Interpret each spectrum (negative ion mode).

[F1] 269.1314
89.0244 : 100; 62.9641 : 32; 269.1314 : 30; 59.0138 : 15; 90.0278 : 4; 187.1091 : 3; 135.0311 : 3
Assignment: Small ions: 59.0138 C2H3O2-. Tentative formulas, best first: C14H22O3P- (71% of fragment height). If right, neutral C14H23O3P, [M-H]-. The spectrum may be mixed. It comes off at 57 s. CE 30.

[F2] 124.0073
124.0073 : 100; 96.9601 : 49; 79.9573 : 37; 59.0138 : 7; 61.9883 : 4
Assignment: The ion is C2H6NO3S-. It comes off at 57 s. CE 30.

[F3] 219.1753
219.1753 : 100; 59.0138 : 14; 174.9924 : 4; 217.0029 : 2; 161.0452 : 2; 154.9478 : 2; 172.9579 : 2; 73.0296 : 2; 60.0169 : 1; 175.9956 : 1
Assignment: No confident match or formula. It comes off at 58 s. CE 30.

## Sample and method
Source: Homo sapiens
Mass spectrometer: Thermo Q Exactive Orbitrap
Run details: material: blood serum; clinical group: treatment-resistant depression; chromatography: Reversed phase; ACQUITY UPLC BEH C18 (50 x 2.1 mm, 1.7 µm); sample source: Blood serum; treatment: D
Title: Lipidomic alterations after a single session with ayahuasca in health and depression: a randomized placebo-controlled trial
